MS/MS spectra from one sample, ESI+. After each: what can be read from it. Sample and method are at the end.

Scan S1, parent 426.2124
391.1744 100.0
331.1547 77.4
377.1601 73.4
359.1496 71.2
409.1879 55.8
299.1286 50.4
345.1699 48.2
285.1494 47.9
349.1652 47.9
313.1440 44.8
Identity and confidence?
Ion C21H32NO8+, likely [M+NH4]+ of C21H28O8; structure open. RT = 7.6 min.
Annotated peaks: 377.1601: C20H25O7+ (loss of CH7NO) | 359.1496: C20H23O6+ (loss of CH9NO2) | 349.1652: C19H25O6+ (loss of C2H7NO2) | 345.1699: C20H25O5+ (loss of CH7NO3) | 331.1547: C19H23O5+ (loss of C2H9NO3) | 313.1440: C19H21O4+ | 299.1286: C18H19O4+ | 285.1494: C18H21O3+

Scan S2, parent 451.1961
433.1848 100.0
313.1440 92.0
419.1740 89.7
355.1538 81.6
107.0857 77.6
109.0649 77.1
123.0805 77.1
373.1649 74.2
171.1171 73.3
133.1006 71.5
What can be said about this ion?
Ion formula probably C23H31O9+. RT = 7.4 min.
Annotated peaks: 373.1649: C21H25O6+ (loss of C2H6O3) | 355.1538: C21H23O5+ (loss of C2H8O4) | 313.1440: C19H21O4+ | 171.1171: C13H15+ | 133.1006: C10H13+ | 123.0805: C8H11O+ | 109.0649: C7H9O+ | 107.0857: C8H11+

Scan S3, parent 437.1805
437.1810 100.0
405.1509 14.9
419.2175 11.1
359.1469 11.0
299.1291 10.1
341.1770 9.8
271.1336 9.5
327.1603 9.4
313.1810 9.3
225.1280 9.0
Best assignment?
Ion formula probably C22H29O9+. RT = 7.4 min.
Annotated peaks: 437.1810: precursor | 327.1603: C20H23O4+ | 313.1810: C20H25O3+ | 299.1291: C18H19O4+ | 271.1336: C17H19O3+ | 225.1280: C16H17O+

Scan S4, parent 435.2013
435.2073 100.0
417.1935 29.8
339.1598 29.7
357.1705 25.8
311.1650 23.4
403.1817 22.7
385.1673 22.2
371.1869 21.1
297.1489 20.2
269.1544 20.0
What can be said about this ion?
Ion C23H31O8+, likely [M+H]+ of C23H30O8; structure open. RT = 7.4 min.
Annotated peaks: 371.1869: C22H27O5+ (loss of CH2O2 + H2O) | 357.1705: C21H25O5+ (loss of C2H6O3) | 339.1598: C21H23O4+ (loss of C2H8O4) | 311.1650: C20H23O3+ | 297.1489: C19H21O3+ | 269.1544: C18H21O2+

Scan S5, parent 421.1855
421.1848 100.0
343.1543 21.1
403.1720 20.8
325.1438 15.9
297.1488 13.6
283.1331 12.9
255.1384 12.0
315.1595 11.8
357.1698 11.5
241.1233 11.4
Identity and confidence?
Ion C22H29O8+, likely [M+H]+ of C22H28O8; structure open. RT = 7.3 min.
Annotated peaks: 421.1848: precursor | 357.1698: C21H25O5+ (loss of CH2O2 + H2O) | 343.1543: C20H23O5+ (loss of C2H6O3) | 325.1438: C20H21O4+ (loss of C2H8O4) | 315.1595: C19H23O4+ | 297.1488: C19H21O3+ | 283.1331: C18H19O3+ | 255.1384: C17H19O2+ | 241.1233: C16H17O2+

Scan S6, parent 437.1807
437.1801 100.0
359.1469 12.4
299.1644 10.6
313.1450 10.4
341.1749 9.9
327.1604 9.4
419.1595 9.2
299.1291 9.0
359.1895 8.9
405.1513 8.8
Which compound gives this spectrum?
Ion C22H29O9+, likely [M+H]+ of C22H28O9; structure open. A better scan would help confirm this. RT = 7.5 min.
Annotated peaks: 437.1801: precursor | 341.1749: C21H25O4+ (loss of CH4O5) | 327.1604: C20H23O4+ | 299.1644: C19H23O3+ | 299.1291: C18H19O4+

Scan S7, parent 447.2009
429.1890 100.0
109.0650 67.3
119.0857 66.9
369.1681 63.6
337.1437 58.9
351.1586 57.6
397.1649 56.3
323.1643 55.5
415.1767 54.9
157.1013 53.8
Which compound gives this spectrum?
The ion is C24H31O8+. A better scan would help confirm this. RT = 7.6 min.
Annotated peaks: 415.1767: C23H27O7+ (loss of CH4O) | 397.1649: C23H25O6+ (loss of CH6O2) | 351.1586: C22H23O4+ (loss of C2H8O4) | 337.1437: C21H21O4+ | 323.1643: C21H23O3+ | 157.1013: C12H13+ | 119.0857: C9H11+ | 109.0650: C7H9O+

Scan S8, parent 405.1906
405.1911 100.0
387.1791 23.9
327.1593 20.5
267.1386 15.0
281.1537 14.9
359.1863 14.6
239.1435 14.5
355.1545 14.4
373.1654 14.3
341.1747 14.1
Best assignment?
Ion C22H29O7+, likely [M+H]+ of C22H28O7; structure open. RT = 7.7 min.
Annotated peaks: 405.1911: precursor | 373.1654: C21H25O6+ (loss of CH4O) | 359.1863: C21H27O5+ (loss of CH2O2) | 355.1545: C21H23O5+ (loss of CH6O2) | 341.1747: C21H25O4+ (loss of CH2O2 + H2O) | 327.1593: C20H23O4+ (loss of C2H6O3) | 281.1537: C19H21O2+ | 267.1386: C18H19O2+ | 239.1435: C17H19O+

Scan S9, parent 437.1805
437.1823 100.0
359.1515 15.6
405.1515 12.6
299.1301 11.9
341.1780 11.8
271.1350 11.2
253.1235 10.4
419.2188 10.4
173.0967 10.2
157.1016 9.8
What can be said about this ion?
The ion is C22H29O9+. A better scan would help confirm this. RT = 7.3 min.
Annotated peaks: 437.1823: precursor | 253.1235: C17H17O2+ | 173.0967: C12H13O+ | 157.1016: C12H13+

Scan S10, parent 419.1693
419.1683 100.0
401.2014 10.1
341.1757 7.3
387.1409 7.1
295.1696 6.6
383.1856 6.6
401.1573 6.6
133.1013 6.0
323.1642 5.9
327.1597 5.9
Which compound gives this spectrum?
The ion is C22H27O8+. A better scan would help confirm this. RT = 7.6 min.
Annotated peaks: 419.1683: precursor | 341.1757: C21H25O4+ (loss of CH2O4) | 327.1597: C20H23O4+ (loss of C2H4O4) | 323.1642: C21H23O3+ (loss of CH4O5) | 295.1696: C20H23O2+ | 133.1013: C10H13+

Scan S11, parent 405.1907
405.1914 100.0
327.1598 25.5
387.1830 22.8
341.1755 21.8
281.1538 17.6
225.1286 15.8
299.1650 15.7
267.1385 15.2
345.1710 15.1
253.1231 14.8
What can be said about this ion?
Ion C22H29O7+, likely [M+H]+ of C22H28O7; structure open. RT = 7.3 min.
Annotated peaks: 405.1914: precursor | 345.1710: C20H25O5+ (loss of C2H4O2) | 341.1755: C21H25O4+ (loss of CH2O2 + H2O) | 327.1598: C20H23O4+ (loss of C2H6O3) | 299.1650: C19H23O3+ | 281.1538: C19H21O2+ | 267.1385: C18H19O2+ | 253.1231: C17H17O2+ | 225.1286: C16H17O+

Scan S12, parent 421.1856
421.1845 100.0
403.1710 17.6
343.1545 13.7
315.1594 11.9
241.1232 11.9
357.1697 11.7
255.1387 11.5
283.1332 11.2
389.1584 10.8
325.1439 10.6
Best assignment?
Ion C22H29O8+, likely [M+H]+ of C22H28O8; structure open. RT = 7.5 min.
Annotated peaks: 421.1845: precursor | 357.1697: C21H25O5+ (loss of CH2O2 + H2O) | 343.1545: C20H23O5+ (loss of C2H6O3) | 325.1439: C20H21O4+ (loss of C2H8O4) | 315.1594: C19H23O4+ | 283.1332: C18H19O3+ | 255.1387: C17H19O2+ | 241.1232: C16H17O2+

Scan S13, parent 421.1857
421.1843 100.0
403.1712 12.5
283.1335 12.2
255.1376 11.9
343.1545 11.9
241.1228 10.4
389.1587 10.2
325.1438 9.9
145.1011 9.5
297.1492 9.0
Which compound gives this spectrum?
Ion C22H29O8+, likely [M+H]+ of C22H28O8; structure open. RT = 7.7 min.
Annotated peaks: 421.1843: precursor | 343.1545: C20H23O5+ (loss of C2H6O3) | 325.1438: C20H21O4+ (loss of C2H8O4) | 297.1492: C19H21O3+ | 283.1335: C18H19O3+ | 255.1376: C17H19O2+ | 241.1228: C16H17O2+ | 145.1011: C11H13+

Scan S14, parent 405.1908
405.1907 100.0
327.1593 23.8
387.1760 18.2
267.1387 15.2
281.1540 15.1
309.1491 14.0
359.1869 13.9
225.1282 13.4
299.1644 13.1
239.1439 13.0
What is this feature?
Ion C22H29O7+, likely [M+H]+ of C22H28O7; structure open. RT = 7.8 min.
Annotated peaks: 405.1907: precursor | 359.1869: C21H27O5+ (loss of CH2O2) | 327.1593: C20H23O4+ (loss of C2H6O3) | 309.1491: C20H21O3+ (loss of C2H8O4) | 299.1644: C19H23O3+ | 281.1540: C19H21O2+ | 267.1387: C18H19O2+ | 239.1439: C17H19O+ | 225.1282: C16H17O+

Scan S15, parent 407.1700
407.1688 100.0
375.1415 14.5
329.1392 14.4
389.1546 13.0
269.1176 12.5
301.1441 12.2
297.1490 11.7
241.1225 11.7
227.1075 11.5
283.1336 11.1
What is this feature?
Ion C21H27O8+, likely [M+H]+ of C21H26O8; structure open. RT = 7.4 min.
Annotated peaks: 407.1688: precursor | 329.1392: C19H21O5+ (loss of C2H6O3) | 301.1441: C18H21O4+ | 297.1490: C19H21O3+ | 283.1336: C18H19O3+ | 269.1176: C17H17O3+ | 241.1225: C16H17O2+ | 227.1075: C15H15O2+

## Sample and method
Source given for the study: environmental samples
Instrument: Q Exactive
Method: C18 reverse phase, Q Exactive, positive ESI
Extract: solid phase extraction (PPL), methanol
Material: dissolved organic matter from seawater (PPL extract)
Data set: Lab ETNP 2017 and 2018
